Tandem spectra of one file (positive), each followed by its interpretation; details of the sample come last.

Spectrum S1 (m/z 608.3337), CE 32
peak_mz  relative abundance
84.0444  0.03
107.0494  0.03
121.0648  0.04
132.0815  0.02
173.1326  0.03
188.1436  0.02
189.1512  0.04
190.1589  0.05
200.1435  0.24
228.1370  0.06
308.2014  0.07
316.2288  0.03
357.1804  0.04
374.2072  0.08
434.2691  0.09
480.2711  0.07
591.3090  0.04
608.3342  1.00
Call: Neutral losses: NH3 to 591.3090. By mass alone: 173.1326 C13H17+, 132.0815 C9H10N+, 121.0648 C8H9O+, 107.0494 C7H7O+, 84.0444 C4H6NO+. Formula: undetermined. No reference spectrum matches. Retention time: 11.0 min.

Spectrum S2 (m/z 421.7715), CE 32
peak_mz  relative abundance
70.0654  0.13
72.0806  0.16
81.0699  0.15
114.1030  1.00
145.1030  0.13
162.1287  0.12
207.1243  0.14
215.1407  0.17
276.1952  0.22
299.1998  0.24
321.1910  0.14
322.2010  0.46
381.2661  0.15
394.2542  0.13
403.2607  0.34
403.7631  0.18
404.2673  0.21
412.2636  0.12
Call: By mass alone: 114.1030 C5H12N3+, 81.0699 C6H9+, 72.0806 C4H10N+, 70.0654 C4H8N+. Formula: undetermined. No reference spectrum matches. The spectrum may be mixed. Retention time: 11.0 min.

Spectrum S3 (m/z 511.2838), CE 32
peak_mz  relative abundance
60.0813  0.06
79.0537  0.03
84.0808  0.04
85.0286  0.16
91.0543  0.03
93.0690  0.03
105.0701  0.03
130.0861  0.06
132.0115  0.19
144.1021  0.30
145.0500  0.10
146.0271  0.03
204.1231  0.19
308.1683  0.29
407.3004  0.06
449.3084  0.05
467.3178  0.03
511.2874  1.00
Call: By mass alone: 145.0500 C6H9O4+, 144.1021 C7H14NO2+, 130.0861 C6H12NO2+, 105.0701 C8H9+, 91.0543 C7H7+, 85.0286 C4H5O2+, 84.0808 C5H10N+, 79.0537 C6H7+, 60.0813 C3H10N+. Often a marker: 85.0286 (the acylcarnitine marker); isomers are possible. Formula: undetermined. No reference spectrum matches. Retention time: 11.0 min.

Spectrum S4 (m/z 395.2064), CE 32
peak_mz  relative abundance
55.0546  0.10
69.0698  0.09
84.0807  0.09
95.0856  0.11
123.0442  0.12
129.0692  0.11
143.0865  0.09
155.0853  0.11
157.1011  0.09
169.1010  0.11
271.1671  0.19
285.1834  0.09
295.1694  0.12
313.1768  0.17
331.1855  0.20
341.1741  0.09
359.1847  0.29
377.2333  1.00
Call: Best ion formula, uncertain: C21H31O7+. The spectrum may be mixed. Retention time: 11.0 min.

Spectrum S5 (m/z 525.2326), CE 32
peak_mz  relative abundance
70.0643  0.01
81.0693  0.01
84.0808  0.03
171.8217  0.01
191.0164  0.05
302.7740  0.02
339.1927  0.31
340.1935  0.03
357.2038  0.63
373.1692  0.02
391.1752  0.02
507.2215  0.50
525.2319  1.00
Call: Neutral losses: H2O to 507.2215. Candidate ion formulas, none certain: C25H34N4NaO7+ 0.23. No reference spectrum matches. Retention time: 11.0 min.

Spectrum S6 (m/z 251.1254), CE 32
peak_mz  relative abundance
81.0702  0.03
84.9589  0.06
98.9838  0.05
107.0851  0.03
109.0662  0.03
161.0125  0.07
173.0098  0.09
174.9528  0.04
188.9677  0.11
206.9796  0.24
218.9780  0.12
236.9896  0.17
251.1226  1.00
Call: By mass alone: 107.0851 C8H11+, 81.0702 C6H9+. Formula: undetermined. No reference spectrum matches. Retention time: 11.0 min.

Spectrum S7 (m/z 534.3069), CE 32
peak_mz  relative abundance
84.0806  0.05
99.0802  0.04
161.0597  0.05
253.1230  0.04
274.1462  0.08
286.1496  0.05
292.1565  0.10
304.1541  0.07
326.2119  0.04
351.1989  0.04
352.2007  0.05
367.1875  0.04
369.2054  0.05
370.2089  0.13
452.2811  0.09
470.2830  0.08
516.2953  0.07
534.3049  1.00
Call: C29H44NO8+; most likely C29H43NO8 as [M+H]+. No structure assigned. This scan alone may not settle the call. Retention time: 11.0 min.
Peak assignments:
  84.0806: C5H10N+
  99.0802: C6H11O+
  161.0597: C10H9O2+
  253.1230: C17H17O2+
  286.1496: C10H24NO8+
  304.1541: C17H22NO4+
  326.2119: C21H28NO2+
  369.2054: C23H29O4+
  452.2811: C28H38NO4+ (CH6O4 lost)
  516.2953: C29H42NO7+ (H2O lost)
  534.3049: C29H44NO8+ (precursor)

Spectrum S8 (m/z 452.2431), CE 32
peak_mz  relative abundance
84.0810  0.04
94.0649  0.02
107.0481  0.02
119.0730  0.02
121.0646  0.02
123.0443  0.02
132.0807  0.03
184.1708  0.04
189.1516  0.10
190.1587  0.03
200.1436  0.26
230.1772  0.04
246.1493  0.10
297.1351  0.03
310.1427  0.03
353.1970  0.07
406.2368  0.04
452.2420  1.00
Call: Best ion formula, uncertain: C27H34NO5+. Retention time: 11.1 min.
Peak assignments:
  84.0810: C5H10N+
  94.0649: C6H8N+
  121.0646: C8H9O+
  123.0443: C7H7O2+
  132.0807: C9H10N+
  189.1516: C13H19N+•
  190.1587: C13H20N+
  200.1436: C14H18N+
  246.1493: C15H20NO2+
  406.2368: C26H32NO3+ (CH2O2 lost)
  452.2420: C27H34NO5+ (precursor)

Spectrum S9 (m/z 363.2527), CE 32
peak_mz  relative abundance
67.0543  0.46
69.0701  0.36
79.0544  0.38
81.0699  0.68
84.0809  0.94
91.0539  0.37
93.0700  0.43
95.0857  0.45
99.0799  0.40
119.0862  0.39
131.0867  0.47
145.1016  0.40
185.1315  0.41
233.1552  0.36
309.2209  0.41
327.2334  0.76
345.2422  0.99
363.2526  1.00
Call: Neutral losses: H2O to 345.2422, 3 H2O to 309.2209. By mass alone: 145.1016 C11H13+, 119.0862 C9H11+, 95.0857 C7H11+, 93.0700 C7H9+, 91.0539 C7H7+, 84.0809 C5H10N+, 81.0699 C6H9+, 79.0544 C6H7+, 69.0701 C5H9+, 67.0543 C5H7+. Often a marker: 91.0539 (benzyl or tropylium), 84.0809 (lysine or pipecolate immonium); isomers are possible. Formula: undetermined. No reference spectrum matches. Retention time: 11.1 min.

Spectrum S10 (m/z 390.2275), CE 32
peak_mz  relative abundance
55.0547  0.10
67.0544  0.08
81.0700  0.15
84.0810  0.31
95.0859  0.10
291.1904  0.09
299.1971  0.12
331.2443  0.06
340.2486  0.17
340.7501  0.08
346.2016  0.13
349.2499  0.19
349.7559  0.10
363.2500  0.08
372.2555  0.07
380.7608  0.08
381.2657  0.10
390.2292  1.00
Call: Best ion formula, uncertain: C22H32NO5+. The spectrum may be mixed. Retention time: 11.1 min.

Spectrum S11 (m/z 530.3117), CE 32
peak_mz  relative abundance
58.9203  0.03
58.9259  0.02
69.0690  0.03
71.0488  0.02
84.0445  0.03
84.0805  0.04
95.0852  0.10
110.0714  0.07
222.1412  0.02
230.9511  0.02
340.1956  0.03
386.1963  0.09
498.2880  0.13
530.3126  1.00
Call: By mass alone: 110.0714 C5H8N3+, 95.0852 C7H11+, 84.0805 C5H10N+, 84.0445 C4H6NO+, 71.0488 C4H7O+. Often a marker: 110.0714 (histidine immonium), 84.0805 (lysine or pipecolate immonium), 84.0445 (glutamate or glutamine fragment); isomers are possible. Formula: undetermined. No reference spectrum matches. Retention time: 11.1 min.

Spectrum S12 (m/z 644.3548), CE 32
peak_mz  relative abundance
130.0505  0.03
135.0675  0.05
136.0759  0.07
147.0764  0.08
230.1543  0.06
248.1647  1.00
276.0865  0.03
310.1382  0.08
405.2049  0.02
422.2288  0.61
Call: By mass alone: 147.0764 C5H11N2O3+, 136.0759 C8H10NO+. Candidate ion formulas, none certain: C34H50N3O9+ 0.19. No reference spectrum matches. Retention time: 11.1 min.

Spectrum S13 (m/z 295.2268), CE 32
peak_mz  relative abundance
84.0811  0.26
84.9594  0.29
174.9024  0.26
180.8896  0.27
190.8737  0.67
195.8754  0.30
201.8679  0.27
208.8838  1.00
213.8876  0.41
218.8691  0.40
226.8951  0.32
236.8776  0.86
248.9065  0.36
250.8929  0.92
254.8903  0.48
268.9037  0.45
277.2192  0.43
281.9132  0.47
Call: By mass alone: 84.0811 C5H10N+. Often a marker: 84.0811 (lysine or pipecolate immonium); isomers are possible. Formula: undetermined. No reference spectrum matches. The spectrum may be mixed. Retention time: 11.1 min.

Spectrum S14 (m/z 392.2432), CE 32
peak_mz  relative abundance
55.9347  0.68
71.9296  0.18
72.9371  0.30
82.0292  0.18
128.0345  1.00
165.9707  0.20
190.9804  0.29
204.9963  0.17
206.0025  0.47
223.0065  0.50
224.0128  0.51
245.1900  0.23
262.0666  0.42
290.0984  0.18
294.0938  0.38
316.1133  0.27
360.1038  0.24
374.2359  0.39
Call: Best ion formula, uncertain: C22H34NO5+. This scan alone may not settle the call. Some main peaks are unassigned, so the spectrum may be mixed. Retention time: 11.1 min.

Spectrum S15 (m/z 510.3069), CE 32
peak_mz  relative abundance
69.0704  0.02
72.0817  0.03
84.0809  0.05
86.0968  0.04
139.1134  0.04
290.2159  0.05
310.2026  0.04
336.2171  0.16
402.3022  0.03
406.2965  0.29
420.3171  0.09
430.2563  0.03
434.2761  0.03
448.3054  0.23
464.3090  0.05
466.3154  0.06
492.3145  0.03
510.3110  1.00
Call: Candidate ion formulas, none certain: C27H44NO8+ 0.67. Assuming C27H44NO8+: fragments: 466.3154 C26H44NO6+, 448.3054 C26H42NO5+, 434.2761 C21H40NO8+, 406.2965 C24H40NO4+, 336.2171 C19H30NO4+, 310.2026 C17H28NO4+, 86.0968 C5H12N+, 84.0809 C5H10N+, 72.0817 C4H10N+, 69.0704 C5H9+. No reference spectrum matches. Retention time: 11.1 min.

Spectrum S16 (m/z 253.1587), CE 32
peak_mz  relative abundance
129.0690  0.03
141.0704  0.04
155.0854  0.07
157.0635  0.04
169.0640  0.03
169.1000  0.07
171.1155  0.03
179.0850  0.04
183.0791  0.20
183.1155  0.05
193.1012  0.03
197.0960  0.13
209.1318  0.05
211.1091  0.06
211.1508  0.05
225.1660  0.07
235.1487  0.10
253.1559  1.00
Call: Neutral losses: H2O to 235.1487, C4H8 to 197.0960. By mass alone: 155.0854 C12H11+, 141.0704 C11H9+. Formula: undetermined. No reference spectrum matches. Retention time: 11.2 min.

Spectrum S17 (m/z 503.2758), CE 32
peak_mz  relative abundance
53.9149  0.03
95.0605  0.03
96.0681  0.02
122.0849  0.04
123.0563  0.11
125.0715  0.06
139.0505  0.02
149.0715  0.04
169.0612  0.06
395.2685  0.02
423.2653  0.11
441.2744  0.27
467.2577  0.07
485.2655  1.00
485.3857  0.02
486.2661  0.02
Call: Neutral losses: H2O to 485.2655. By mass alone: 169.0612 C7H9N2O3+, 125.0715 C6H9N2O+. Formula: undetermined. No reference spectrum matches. Retention time: 11.2 min.

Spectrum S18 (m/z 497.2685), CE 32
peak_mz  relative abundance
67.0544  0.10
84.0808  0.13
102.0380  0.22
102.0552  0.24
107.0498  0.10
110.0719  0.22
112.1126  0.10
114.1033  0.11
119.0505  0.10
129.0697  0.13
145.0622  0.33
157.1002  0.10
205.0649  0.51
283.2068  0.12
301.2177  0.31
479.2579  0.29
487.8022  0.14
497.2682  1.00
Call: Composition C25H41N2O6S+; not identified further. Class: Carboxylic acids and derivatives. This scan alone may not settle the call. Retention time: 11.2 min.
Possible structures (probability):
  8% LTD4, CCCCCC=CCC=CC=CC=CC(SCC(N)C(=O)NCC(=O)O)C(O)CCCC(=O)O as [M+H]+
  3% 14,15-HxA3-D(11S), CCCCCC(O)C(C=CC(O)CC=CCC=CCCCC(=O)O)SCC(N)C(=O)NCC(=O)O as [M+H-H2O]+
  89% not listed
Peak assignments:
  67.0544: C5H7+
  84.0808: C5H10N+
  102.0380: C4H8NS+
  102.0552: C4H8NO2+
  107.0498: C7H7O+
  112.1126: C7H14N+
  129.0697: C10H9+
  283.2068: C20H27O+
  479.2579: C25H39N2O5S+ (H2O lost)
  497.2682: C25H41N2O6S+ (precursor)

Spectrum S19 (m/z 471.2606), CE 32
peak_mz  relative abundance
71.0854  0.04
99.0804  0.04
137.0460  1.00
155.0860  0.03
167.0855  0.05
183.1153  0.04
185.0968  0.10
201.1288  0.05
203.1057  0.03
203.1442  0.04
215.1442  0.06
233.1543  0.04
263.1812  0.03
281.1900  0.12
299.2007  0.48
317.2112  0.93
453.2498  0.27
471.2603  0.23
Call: Best ion formula, uncertain: C25H35N4O5+. This scan alone may not settle the call. Retention time: 11.2 min.
Peak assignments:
  99.0804: C6H11O+
  137.0460: C5H5N4O+
  167.0855: C13H11+
  185.0968: C13H13O+
  203.1442: C14H19O+
  215.1442: C15H19O+
  281.1900: C20H25O+
  299.2007: C20H27O2+
  317.2112: C20H29O3+
  453.2498: C25H33N4O4+ (H2O lost)
  471.2603: C25H35N4O5+ (precursor)

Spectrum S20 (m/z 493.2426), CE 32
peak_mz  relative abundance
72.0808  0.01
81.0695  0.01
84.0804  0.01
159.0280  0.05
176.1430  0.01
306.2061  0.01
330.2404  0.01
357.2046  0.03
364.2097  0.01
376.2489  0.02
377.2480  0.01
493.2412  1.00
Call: By mass alone: 84.0804 C5H10N+, 81.0695 C6H9+, 72.0808 C4H10N+. Candidate ion formulas, none certain: C25H34N4NaO5+ 0.38. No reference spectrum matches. Retention time: 11.2 min.

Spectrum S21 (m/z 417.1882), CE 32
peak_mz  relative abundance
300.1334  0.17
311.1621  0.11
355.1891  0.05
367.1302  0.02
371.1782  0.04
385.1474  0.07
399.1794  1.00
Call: Best ion formula, uncertain: C21H30NaO7+. The spectrum may be mixed. Retention time: 11.3 min.
Peak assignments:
  300.1334: C16H21NaO4+•
  311.1621: C18H24NaO3+
  355.1891: C20H28NaO4+ (CH2O3 lost)
  399.1794: C21H28NaO6+ (H2O lost)

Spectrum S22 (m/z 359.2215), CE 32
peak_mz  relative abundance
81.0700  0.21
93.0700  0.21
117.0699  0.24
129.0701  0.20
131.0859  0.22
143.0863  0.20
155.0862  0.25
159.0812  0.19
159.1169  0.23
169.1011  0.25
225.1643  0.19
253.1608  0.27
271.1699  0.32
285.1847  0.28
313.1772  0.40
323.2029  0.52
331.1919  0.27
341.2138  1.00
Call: Composition C22H31O4+; not identified further. Retention time: 11.3 min.
Peak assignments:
  81.0700: C6H9+
  93.0700: C7H9+
  117.0699: C9H9+
  129.0701: C10H9+
  131.0859: C10H11+
  143.0863: C11H11+
  155.0862: C12H11+
  159.0812: C11H11O+
  159.1169: C12H15+
  169.1011: C13H13+
  225.1643: C17H21+
  271.1699: C18H23O2+ (C4H8O2 lost)
  285.1847: C19H25O2+ (C3H6O2 lost)
  331.1919: C20H27O4+ (C2H4 lost)

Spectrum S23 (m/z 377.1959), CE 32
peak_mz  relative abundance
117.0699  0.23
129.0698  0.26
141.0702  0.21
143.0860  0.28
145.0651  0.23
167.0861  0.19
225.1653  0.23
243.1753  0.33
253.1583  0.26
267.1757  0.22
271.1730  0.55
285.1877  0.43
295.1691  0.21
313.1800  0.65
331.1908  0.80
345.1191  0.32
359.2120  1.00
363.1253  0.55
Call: Best ion formula, uncertain: C21H29O6+. The spectrum may be mixed. Retention time: 11.3 min.
Peak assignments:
  117.0699: C9H9+
  129.0698: C10H9+
  141.0702: C11H9+
  143.0860: C11H11+
  145.0651: C10H9O+
  167.0861: C13H11+
  243.1753: C17H23O+
  253.1583: C18H21O+
  295.1691: C20H23O2+ (CH6O4 lost)
  313.1800: C20H25O3+ (CH2O2 + H2O lost)
  331.1908: C20H27O4+ (CH2O2 lost)

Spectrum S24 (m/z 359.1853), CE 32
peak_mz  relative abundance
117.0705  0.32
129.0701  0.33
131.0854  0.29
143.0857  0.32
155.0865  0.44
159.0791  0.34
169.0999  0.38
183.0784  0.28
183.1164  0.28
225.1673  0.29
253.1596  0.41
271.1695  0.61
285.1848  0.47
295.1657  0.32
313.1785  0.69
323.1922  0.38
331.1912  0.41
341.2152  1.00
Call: Neutral losses: CO to 331.1912, C2H2O3 to 285.1848. By mass alone: 143.0857 C11H11+, 131.0854 C10H11+, 129.0701 C10H9+, 117.0705 C9H9+. Formula: undetermined. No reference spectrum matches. The spectrum may be mixed. Retention time: 11.3 min.

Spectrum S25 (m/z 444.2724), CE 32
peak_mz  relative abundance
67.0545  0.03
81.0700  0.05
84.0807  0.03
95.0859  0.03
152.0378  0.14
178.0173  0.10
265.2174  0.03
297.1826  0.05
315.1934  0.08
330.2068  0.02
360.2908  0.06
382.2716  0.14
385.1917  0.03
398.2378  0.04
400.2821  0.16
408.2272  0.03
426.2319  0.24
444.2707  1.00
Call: C24H39NNaO5+; most likely C24H39NO5 as [M+Na]+. No structure assigned. This ion alone may not settle the call. Retention time: 11.3 min.
Peak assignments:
  67.0545: C5H7+
  81.0700: C6H9+
  84.0807: C5H10N+
  95.0859: C7H11+
  265.2174: C17H29O2+
  297.1826: C18H26NaO2+
  315.1934: C18H28NaO3+
  330.2068: C20H28NO3+
  360.2908: C23H38NO2+ (CHNaO3 lost)
  382.2716: C23H37NNaO2+ (CH2O3 lost)
  400.2821: C23H39NNaO3+ (CO2 lost)
  444.2707: C24H39NNaO5+ (precursor)

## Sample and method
Organism or sample type: Homo sapiens
Instrument: Thermo Q Exactive HF-X Orbitrap
Preparation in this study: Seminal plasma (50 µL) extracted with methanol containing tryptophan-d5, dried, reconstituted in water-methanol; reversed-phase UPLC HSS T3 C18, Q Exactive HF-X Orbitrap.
Birth outcome: Live birth
Material: seminal plasma
Clinical group: low semen quality
Sample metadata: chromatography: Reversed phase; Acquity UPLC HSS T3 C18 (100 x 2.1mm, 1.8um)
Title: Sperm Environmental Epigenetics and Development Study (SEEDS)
